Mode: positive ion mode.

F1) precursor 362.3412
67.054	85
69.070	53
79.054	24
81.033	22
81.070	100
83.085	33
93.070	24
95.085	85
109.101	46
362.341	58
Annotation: Ion C24H44NO+, likely [M+H]+ of C24H43NO; structure open. Estimated probability 0.92. It comes off at 16.5 min.
Peaks:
  67.054 C5H7+
  69.070 C5H9+
  79.054 C6H7+
  81.033 C5H5O+
  81.070 C6H9+
  83.085 C6H11+
  93.070 C7H9+
  95.085 C7H11+
  109.101 C8H13+
  362.341 precursor

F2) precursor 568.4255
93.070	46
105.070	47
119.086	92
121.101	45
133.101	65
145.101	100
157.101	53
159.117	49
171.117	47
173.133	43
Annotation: Ion formula probably C40H55O2+. The selected precursor is its M+1 isotope peak. Estimated probability 0.52. It comes off at 16.0 min.

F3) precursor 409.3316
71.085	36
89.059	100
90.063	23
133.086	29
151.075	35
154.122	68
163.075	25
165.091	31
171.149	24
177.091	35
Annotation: Ion formula probably C25H45O4+. Estimated probability 0.53. It comes off at 16.0 min.
Peaks:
  71.085 C5H11+
  151.075 C9H11O2+
  163.075 C10H11O2+
  165.091 C10H13O2+
  177.091 C11H13O2+

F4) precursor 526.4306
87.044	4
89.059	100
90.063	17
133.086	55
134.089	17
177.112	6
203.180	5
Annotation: Ion C27H60NO8+, likely [M+NH4]+ of C27H56O8; structure open. Class: Organooxygen compounds. Estimated probability 0.89. It comes off at 16.3 min.
Peaks:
  87.044 C4H7O2+
  203.180 C15H23+
Chance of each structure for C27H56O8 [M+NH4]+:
  0.18 CCCCCCCCCCCCCOCCOCCOCCOCCOCCOCCOCCO
  0.06 CCCCCCCCCCCC(C)OCCOCCOCCOCCOCCOCCOCCO (in silico)
  0.76 not listed

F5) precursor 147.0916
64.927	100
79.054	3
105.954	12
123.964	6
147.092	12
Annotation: Ion formula probably C9H11N2+. The call may need more than this one scan. Some main peaks are unassigned, so the spectrum may be mixed. It comes off at 16.1 min.

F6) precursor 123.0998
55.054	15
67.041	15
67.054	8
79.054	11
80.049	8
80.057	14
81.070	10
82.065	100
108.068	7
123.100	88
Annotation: No annotation. It comes off at 16.2 min.

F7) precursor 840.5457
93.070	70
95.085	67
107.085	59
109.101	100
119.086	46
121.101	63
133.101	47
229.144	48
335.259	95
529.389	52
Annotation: Low-mass fragments fit 133.101 C10H13+, 121.101 C9H13+, 119.086 C9H11+, 109.101 C8H13+, 107.085 C8H11+, 95.085 C7H11+, 93.070 C7H9+. It comes off at 16.4 min.

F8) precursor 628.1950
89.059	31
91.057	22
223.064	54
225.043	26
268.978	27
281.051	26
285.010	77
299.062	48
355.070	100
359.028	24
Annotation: Low-mass fragments fit 89.059 C4H9O2+. Possible markers: 89.059 (polyethylene glycol unit). It comes off at 16.1 min.

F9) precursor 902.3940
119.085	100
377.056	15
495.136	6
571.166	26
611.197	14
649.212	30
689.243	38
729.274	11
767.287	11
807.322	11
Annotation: Ion formula probably C53H62NO8P2+. Another ion of the same compound would help confirm this. Estimated probability 0.71. It comes off at 16.0 min.
Peaks:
  119.085 C9H11+
  377.056 C21H14O5P+
  571.166 C36H28O5P+
  611.197 C39H32O5P+
  689.243 C38H43O8P2+
  729.274 C41H47O8P2+
  767.287 C44H49O8P2+
  807.322 C47H53O8P2+ (C6H9N lost)

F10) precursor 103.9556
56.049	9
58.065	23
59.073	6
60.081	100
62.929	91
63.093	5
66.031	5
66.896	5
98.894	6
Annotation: No annotation. It comes off at 16.1 min.

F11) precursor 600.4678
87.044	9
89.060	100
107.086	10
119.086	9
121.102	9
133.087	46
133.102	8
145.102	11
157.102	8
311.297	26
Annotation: Ion formula probably C30H66NO10+. The call may need more than this one scan. Estimated probability 0.56. It comes off at 16.3 min.
Peaks:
  87.044 C4H7O2+
  89.060 C4H9O2+
  107.086 C8H11+
  119.086 C9H11+
  121.102 C9H13+
  133.102 C10H13+
Chance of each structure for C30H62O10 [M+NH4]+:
  0.32 Polidocanol, CCCCCCCCCCCCOCCOCCOCCOCCOCCOCCOCCOCCOCCO
  0.68 not listed

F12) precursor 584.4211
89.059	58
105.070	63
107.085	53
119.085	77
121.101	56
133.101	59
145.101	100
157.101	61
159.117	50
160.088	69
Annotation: Low-mass fragments fit 159.117 C12H15+, 157.101 C12H13+, 145.101 C11H13+, 133.101 C10H13+, 121.101 C9H13+, 119.085 C9H11+, 107.085 C8H11+, 105.070 C8H9+, 89.059 C4H9O2+. Possible markers: 89.059 (polyethylene glycol unit). It comes off at 16.0 min.

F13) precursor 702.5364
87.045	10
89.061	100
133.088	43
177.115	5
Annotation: Ion formula probably C35H76NO12+. It comes off at 16.0 min.

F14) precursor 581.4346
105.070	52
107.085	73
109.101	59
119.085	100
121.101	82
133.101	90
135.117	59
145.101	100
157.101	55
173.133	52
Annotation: Candidate ion formulas, none certain: C41H57O2+ (100% of fragment height); C33H61N2O4S+ (100% of fragment height). Under C41H57O2+: peaks explained: 173.133 C13H17+, 157.101 C12H13+, 145.101 C11H13+, 135.117 C10H15+, 133.101 C10H13+, 121.101 C9H13+, 119.085 C9H11+, 109.101 C8H13+, 107.085 C8H11+, 105.070 C8H9+. It comes off at 16.0 min.

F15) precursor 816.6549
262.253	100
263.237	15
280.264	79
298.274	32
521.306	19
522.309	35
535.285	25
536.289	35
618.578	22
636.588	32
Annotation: Likely the lipid HexCer 40:1;O4 (C46H89NO10, [M+H]+). Estimated probability 0.88. It comes off at 16.4 min.
Peaks:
  262.253 C18H32N+
  263.237 C18H31O+
  280.264 C18H34NO+
  298.274 C18H36NO2+

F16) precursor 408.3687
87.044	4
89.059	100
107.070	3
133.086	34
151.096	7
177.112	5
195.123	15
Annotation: [M+NH4]+ of C22H46O5; a weak lead is 2-[2-[2-(2-tetradecoxyethoxy)ethoxy]ethoxy]ethanol, CCCCCCCCCCCCCCOCCOCCOCCOCCO or something close to it. Class: Organooxygen compounds. Estimated probability 0.65. It comes off at 16.2 min.
Peaks:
  151.096 C6H15O4+
  195.123 C8H19O5+
Chance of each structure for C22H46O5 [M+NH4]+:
  0.65 2-[2-[2-(2-tetradecoxyethoxy)ethoxy]ethoxy]ethanol, CCCCCCCCCCCCCCOCCOCCOCCOCCO
  0.35 not listed

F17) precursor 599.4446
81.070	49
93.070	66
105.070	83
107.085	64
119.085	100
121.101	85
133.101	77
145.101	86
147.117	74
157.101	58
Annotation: Candidate ion formulas, none certain: C34H64O6P+ (100% of fragment height); C41H59O3+ (100% of fragment height). Low-mass fragments fit 157.101 C12H13+, 147.117 C11H15+, 145.101 C11H13+, 133.101 C10H13+, 121.101 C9H13+, 119.085 C9H11+, 107.085 C8H11+, 105.070 C8H9+, 93.070 C7H9+, 81.070 C6H9+. It comes off at 16.5 min.

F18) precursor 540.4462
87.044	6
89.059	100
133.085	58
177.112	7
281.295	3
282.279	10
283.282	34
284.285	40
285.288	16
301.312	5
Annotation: [M+NH4]+ of C28H58O8; a weak lead is CCCCCCCCCCCCCCOCCOCCOCCOCCOCCOCCOCCO or something close to it. A better scan would help confirm this. Estimated probability 0.52. It comes off at 16.5 min.
Peaks:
  87.044 C4H7O2+
  282.279 C18H36NO+
Chance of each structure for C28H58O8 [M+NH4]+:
  0.52 CCCCCCCCCCCCCCOCCOCCOCCOCCOCCOCCOCCO
  0.48 not listed

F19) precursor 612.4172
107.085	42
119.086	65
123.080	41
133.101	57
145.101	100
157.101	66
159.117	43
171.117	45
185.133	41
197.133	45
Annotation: Low-mass fragments fit 171.117 C13H15+, 159.117 C12H15+, 157.101 C12H13+, 145.101 C11H13+, 133.101 C10H13+, 123.080 C8H11O+, 119.086 C9H11+, 107.085 C8H11+. It comes off at 16.1 min.

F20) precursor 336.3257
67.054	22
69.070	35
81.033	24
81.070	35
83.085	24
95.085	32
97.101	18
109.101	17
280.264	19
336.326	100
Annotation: Tentatively the lipid FA 18:2 amide of isobutylamine (C22H41NO, [M+H]+). Estimated probability 0.68. It comes off at 16.4 min.
Peaks:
  67.054 C5H7+
  69.070 C5H9+
  81.033 C5H5O+
  81.070 C6H9+
  83.085 C6H11+
  95.085 C7H11+
  97.101 C7H13+
  109.101 C8H13+
  280.264 C18H34NO+ (C4H8 lost)
  336.326 precursor

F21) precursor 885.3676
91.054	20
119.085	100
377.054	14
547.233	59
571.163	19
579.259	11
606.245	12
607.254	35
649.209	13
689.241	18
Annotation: [M+H]+ of C53H58O8P2; best candidate, uncertain: CC(C)(c1ccccc1)c1ccc(OP2(=O)OCC3(CO2)COP(=O)(Oc2ccc(C(C)(C)c4ccccc4)cc2C(C)(C)c2ccccc2)OC3)c(C(C)(C)c2ccccc2)c1. A better scan would help confirm this. Estimated probability 0.52. It comes off at 16.0 min.
Peaks:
  91.054 C7H7+
  119.085 C9H11+
  377.054 C14H19O8P2+
  571.163 C29H33O8P2+
  606.245 C38H40O3P2+•
  649.209 C35H39O8P2+
  689.241 C38H43O8P2+
Chance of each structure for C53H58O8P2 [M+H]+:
  0.52 CC(C)(c1ccccc1)c1ccc(OP2(=O)OCC3(CO2)COP(=O)(Oc2ccc(C(C)(C)c4ccccc4)cc2C(C)(C)c2ccccc2)OC3)c(C(C)(C)c2ccccc2)c1
  0.48 not listed

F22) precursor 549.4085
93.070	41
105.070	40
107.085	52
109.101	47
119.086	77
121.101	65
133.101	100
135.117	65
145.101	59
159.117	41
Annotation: Ion formula probably C40H53O+. Estimated probability 0.66. It comes off at 16.0 min.
Peaks:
  93.070 C7H9+
  105.070 C8H9+
  107.085 C8H11+
  109.101 C8H13+
  119.086 C9H11+
  121.101 C9H13+
  133.101 C10H13+
  135.117 C10H15+
  145.101 C11H13+
  159.117 C12H15+

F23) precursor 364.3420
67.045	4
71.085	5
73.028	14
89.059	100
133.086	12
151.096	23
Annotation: [M+NH4]+ of C20H42O4; a weak lead is 2-[2-(2-tetradecoxyethoxy)ethoxy]ethanol, CCCCCCCCCCCCCCOCCOCCOCCO or something close to it. Estimated probability 0.70. It comes off at 16.2 min.
Peaks:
  71.085 C5H11+
  73.028 C3H5O2+
  151.096 C6H15O4+
Chance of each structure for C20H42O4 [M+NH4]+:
  0.70 2-[2-(2-tetradecoxyethoxy)ethoxy]ethanol, CCCCCCCCCCCCCCOCCOCCOCCO
  0.30 not listed

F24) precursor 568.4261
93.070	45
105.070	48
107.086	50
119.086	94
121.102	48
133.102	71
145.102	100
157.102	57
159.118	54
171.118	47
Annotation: Unknown. It comes off at 16.4 min.

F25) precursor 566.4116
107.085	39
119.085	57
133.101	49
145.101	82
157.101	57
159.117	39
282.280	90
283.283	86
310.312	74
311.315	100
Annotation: Low-mass fragments fit 159.117 C12H15+, 157.101 C12H13+, 145.101 C11H13+, 133.101 C10H13+, 119.085 C9H11+, 107.085 C8H11+. It comes off at 16.1 min.

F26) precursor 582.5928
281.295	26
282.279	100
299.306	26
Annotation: Ion formula probably C36H76N3O2+. Estimated probability 0.51. It comes off at 16.5 min.
Peaks:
  281.295 C18H37N2+
  282.279 C18H36NO+
  299.306 C18H39N2O+
Chance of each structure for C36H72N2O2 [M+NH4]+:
  0.43 N-[2-(hexadecanoylamino)ethyl]octadecanamide, CCCCCCCCCCCCCCCCCC(=O)NCCNC(=O)CCCCCCCCCCCCCCC
  0.57 not listed

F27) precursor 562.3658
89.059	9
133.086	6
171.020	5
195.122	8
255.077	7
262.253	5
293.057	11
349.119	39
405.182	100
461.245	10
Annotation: Candidate ion formulas, none certain: C32H53NO5P+ (85% of fragment height). Low-mass fragments fit 133.086 C6H13O3+, 89.059 C4H9O2+. It comes off at 16.2 min.

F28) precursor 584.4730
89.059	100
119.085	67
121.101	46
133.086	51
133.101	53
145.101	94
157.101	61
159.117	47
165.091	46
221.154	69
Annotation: [M+NH4]+ of C30H62O9; a weak lead is CCCCCCCCCCCCCCOCCOCCOCCOCCOCCOCCOCCOCCO or something close to it. Class: Organooxygen compounds. A better scan would help confirm this. Estimated probability 0.52. It comes off at 16.3 min.
Peaks:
  89.059 C4H9O2+
  119.085 C9H11+
  121.101 C9H13+
  133.086 C6H13O3+
  133.101 C10H13+
  145.101 C11H13+
  157.101 C12H13+
  159.117 C12H15+
  165.091 C10H13O2+
  221.154 C14H21O2+
Chance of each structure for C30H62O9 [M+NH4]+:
  0.52 CCCCCCCCCCCCCCOCCOCCOCCOCCOCCOCCOCCOCCO
  0.05 CCCCCCCCCCCCOCC(C)OCC(C)OCCOCCOCCOCCOCCOCCO
  0.43 not listed

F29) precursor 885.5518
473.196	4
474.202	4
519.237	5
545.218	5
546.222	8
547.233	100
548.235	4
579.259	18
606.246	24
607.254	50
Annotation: [M+H]+ of C55H72N4O6; a weak lead is Pheophytin-b, C=Cc1c(C)c2cc3nc(c4c5[nH]c(cc6nc(cc1[nH]2)C(C=O)=C6CC)c(C)c5C(=O)C4C(=O)OC)C(CCC(=O)OCC=C(C)CCCC(C)CCCC(C)CCCC(C)C)C3C or something close to it. Class: Tetrapyrroles and derivatives. Estimated probability 0.65. It comes off at 16.2 min.
Peaks:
  474.202 C27H28N3O5+
  519.237 C32H31N4O3+
  545.218 C33H29N4O4+
  547.233 C33H31N4O4+
  579.259 C34H35N4O5+
  606.246 C35H34N4O6+•
  607.254 C35H35N4O6+
Chance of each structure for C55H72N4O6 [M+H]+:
  0.65 Pheophytin-b, C=Cc1c(C)c2cc3nc(c4c5[nH]c(cc6nc(cc1[nH]2)C(C=O)=C6CC)c(C)c5C(=O)C4C(=O)OC)C(CCC(=O)OCC=C(C)CCCC(C)CCCC(C)CCCC(C)C)C3C
  0.35 not listed

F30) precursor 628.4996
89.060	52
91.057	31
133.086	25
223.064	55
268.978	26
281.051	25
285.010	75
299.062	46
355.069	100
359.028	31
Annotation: Low-mass fragments fit 133.086 C6H13O3+, 89.060 C4H9O2+. Possible markers: 133.086 (polyethylene glycol unit), 89.060 (polyethylene glycol unit). It comes off at 16.1 min.

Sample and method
Source: Piper
Acquired on: Orbitrap ID-X
Preparation in this study: Leaf tissue extracted with ethanol/water (75:25); LC-HRMS on Orbitrap ID-X, dd-MS2 acquisition, 1 uL injection.
Run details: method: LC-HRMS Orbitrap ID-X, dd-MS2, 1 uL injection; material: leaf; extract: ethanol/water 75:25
Project: Piper Plants LC-HRMS Screening
